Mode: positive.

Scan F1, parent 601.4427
strong (>30%): 208.1697 [C13H22NO+] 222.1854 [C14H24NO+] 226.1803 [C13H24NO2+] 240.1959 [C14H26NO2+] 271.2017 [C14H27N2O3+] 285.2174 [C15H29N2O3+] 289.2123 [C14H29N2O4+] 409.3063 [C23H41N2O4+ (loss of C9H20O4)] 427.3169 [C23H43N2O5+ (loss of C9H18O3)]
medium (5-30%): 123.0804 [C8H11O+] 129.1022 [C6H13N2O+] 139.1119 [C9H15O+] 173.0921 [C7H13N2O3+] 209.1731 223.1894 227.1835 253.1913 [C14H25N2O2+] 267.2068 [C15H27N2O2+] 297.1808 [C15H25N2O4+] 303.2276 [C15H31N2O4+] 311.1968 [C16H27N2O4+] 391.2958 410.3094 423.3221 [C24H43N2O4+ (loss of C8H18O4)] 428.3199 441.3326 [C24H45N2O5+ (loss of C8H16O3)] 445.3273 [C23H45N2O6+ (loss of C9H16O2)]
weak (<5%): 225.1963 [C13H25N2O+]
ID: Tentative composition C32H61N2O8+. Retention 441 s.

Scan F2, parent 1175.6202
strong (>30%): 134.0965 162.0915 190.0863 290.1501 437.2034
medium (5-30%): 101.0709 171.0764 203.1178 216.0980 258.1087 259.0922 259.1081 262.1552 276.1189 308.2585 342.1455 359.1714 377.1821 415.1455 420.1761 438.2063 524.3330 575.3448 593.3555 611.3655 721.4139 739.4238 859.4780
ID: Small ions: 171.0764 C7H11N2O3+, 134.0965 C9H12N+, 101.0709 C4H9N2O+. Retention 418 s.

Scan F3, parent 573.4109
strong (>30%): 208.1697 [C13H22NO+] 212.1646 [C12H22NO2+] 226.1803 [C13H24NO2+] 271.2017 [C14H27N2O3+] 395.2907 [C22H39N2O4+ (loss of C8H18O4)] 413.3011 [C22H41N2O5+ (loss of C8H16O3)]
medium (5-30%): 123.0418 125.0963 [C8H13O+] 129.1023 [C6H13N2O+] 173.0923 [C7H13N2O3+] 194.1540 [C12H20NO+] 209.1731 222.1855 [C14H24NO+] 227.1837 253.1909 [C14H25N2O2+] 257.1859 [C13H25N2O3+] 275.1964 [C13H27N2O4+] 285.2173 [C15H29N2O3+] 289.2124 [C14H29N2O4+] 297.1810 [C15H25N2O4+] 377.2803 381.2750 [C21H37N2O4+ (loss of C9H20O4)] 396.2941 399.2855 [C21H39N2O5+ (loss of C9H18O3)] 409.3058 [C23H41N2O4+ (loss of C7H16O4)] 414.3045 427.3172 [C23H43N2O5+ (loss of C7H14O3)] 431.3117 [C22H43N2O6+ (loss of C8H14O2)]
ID: Tentatively Dudomycin A, CC(C)CCC(O)CC(=O)NCCCCC(NC(=O)CC(CCC(C)C)OC(=O)CC(O)CCC(C)C)C(=O)O or a related isomer (C30H56N2O8, [M+H]+). Retention 415 s.
Ranked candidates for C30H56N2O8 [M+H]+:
  Dudomycin A, CC(C)CCC(O)CC(=O)NCCCCC(NC(=O)CC(CCC(C)C)OC(=O)CC(O)CCC(C)C)C(=O)O (0.16)
  not listed (0.84)

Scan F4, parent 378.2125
strong (>30%): 101.0598 [C5H9O2+] 109.0650 [C7H9O+] 111.0805 [C7H11O+] 113.0598 [C6H9O2+] 115.0754 [C6H11O2+] 123.0806 [C8H11O+] 131.0705 [C6H11O3+] 141.0911 [C8H13O2+] 378.2133 [precursor]
medium (5-30%): 107.0857 [C8H11+] 109.1012 [C8H13+] 111.0440 [C6H7O2+] 119.0857 [C9H11+] 121.1011 [C9H13+] 125.0597 [C7H9O2+] 125.0961 [C8H13O+] 137.0961 [C9H13O+] 139.0753 [C8H11O2+] 142.0990 151.1118 [C10H15O+] 155.1065 [C9H15O2+] 157.0859 [C8H13O3+] 165.0908 [C10H13O2+] 169.0858 [C9H13O3+] 248.1496 [C11H22NO5+ (loss of C6H10O3)] 337.1039 337.1239 337.1617
ID: Tentative composition C17H32NO8+. Retention 413 s.

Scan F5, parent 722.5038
strong (>30%): 133.0860 [C6H13O3+] 291.2321 [C19H31O2+]
medium (5-30%): 121.0650 [C8H9O+] 123.0803 [C8H11O+] 131.0705 [C6H11O3+] 147.0804 [C10H11O+] 165.0912 [C10H13O2+] 175.0966 [C8H15O4+] 177.1123 [C8H17O4+] 191.1067 [C12H15O2+] 193.1223 [C12H17O2+] 247.2059 [C17H27O+] 273.2215 [C19H29O+] 292.2353 335.2580 [C21H35O3+] 537.4886 [C34H65O4+ (loss of C3H7NO8)] 580.5409 581.5117 [C36H69O5+ (loss of CH3NO7)] 582.5171
weak (<5%): 109.1013 113.0598 123.0418 130.0863 149.0962 [C10H13O+] 163.1120 209.1172 289.2530 [C20H33O+] 317.2476
ID: Tentatively CCCCCCCCCc1ccc(OCCOCCOCCOCCOCCOCCOCCOCCOCCOCCOCCO)cc1 or a related isomer (C37H68O12, [M+NH4]+). Retention 458 s.
Ranked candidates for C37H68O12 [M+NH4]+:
  CCCCCCCCCc1ccc(OCCOCCOCCOCCOCCOCCOCCOCCOCCOCCOCCO)cc1 (0.39)
  CCCCCCC(C)(C)c1ccc(OCCOCCOCCOCCOCCOCCOCCOCCOCCOCCOCCO)cc1 (0.05)
  CCC(C)CCC(CC)c1ccc(OCCOCCOCCOCCOCCOCCOCCOCCOCCOCCOCCO)cc1 (0.05)
  CCCCCC(C)(CC)c1ccc(OCCOCCOCCOCCOCCOCCOCCOCCOCCOCCOCCO)cc1 (0.04)
  not listed (0.47)

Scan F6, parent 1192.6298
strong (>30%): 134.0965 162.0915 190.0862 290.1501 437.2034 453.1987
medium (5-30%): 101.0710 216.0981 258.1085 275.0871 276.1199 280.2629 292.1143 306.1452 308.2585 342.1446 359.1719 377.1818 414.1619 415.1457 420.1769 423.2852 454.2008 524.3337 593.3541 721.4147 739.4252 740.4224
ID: Small ions: 134.0965 C9H12N+, 101.0710 C4H9N2O+. Retention 418 s.

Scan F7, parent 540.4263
strong (>30%): 340.3214 [C21H42NO2+] 540.4261 [precursor]
medium (5-30%): 123.1169 [C9H15+] 283.2635 [C18H35O2+] 341.3246
weak (<5%): 113.0598 123.0418 123.0806 300.2900 366.3370
ID: Likely formula C31H57NO6 ([M+H]+, ion C31H58NO6+). Retention 456 s.
Ranked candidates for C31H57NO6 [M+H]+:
  CCCCCCCCCCCCCCCC(=O)OCCN1C(C)(C)CC(OC(=O)CCC(=O)O)CC1(C)C (in silico) (0.23)
  not listed (0.77)

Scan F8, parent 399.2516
strong (>30%): 199.0731 [C6H16O5P+] 296.2950
medium (5-30%): 101.0962 [C6H13O+ from *CCOCCCC] 109.1012 [C8H13+] 123.0417 123.0805 [C8H11O+] 143.0105 [C2H8O5P+] 299.1620 [C12H28O6P+ from *OP(=O)(OCCOCCCC)OCCOCCCC]
weak (<5%): 101.0597 109.0647 111.0807 113.0598 [C6H9O2+] 115.0755 121.1012 123.1167 124.9999 125.0597 137.0573 137.0962 [C9H13O+] 141.0912 142.1225 155.1069 169.0860 181.0832 193.0836 200.0764 209.0782 255.1201
ID: Likely Tri(butoxyethyl)phosphate, CCCCOCCOP(=O)(OCCOCCCC)OCCOCCCC (C18H39O7P, [M+H]+). Likely class: Organic phosphoric acids and derivatives. Retention 450 s.
Ranked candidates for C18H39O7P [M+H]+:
  Tri(butoxyethyl)phosphate, CCCCOCCOP(=O)(OCCOCCCC)OCCOCCCC (0.89)
  not listed (0.11)

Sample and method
Organism or sample type: Streptomyces sp.
Acquired on: Q Exactive
Preparation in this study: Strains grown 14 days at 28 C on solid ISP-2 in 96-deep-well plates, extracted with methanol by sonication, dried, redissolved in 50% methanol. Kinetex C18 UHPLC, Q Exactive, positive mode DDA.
Run details: method: C18 reversed phase, positive mode DDA, Q Exactive; extract: methanol; medium: ISP-2 agar; material: culture extract; time: 14 days
Project: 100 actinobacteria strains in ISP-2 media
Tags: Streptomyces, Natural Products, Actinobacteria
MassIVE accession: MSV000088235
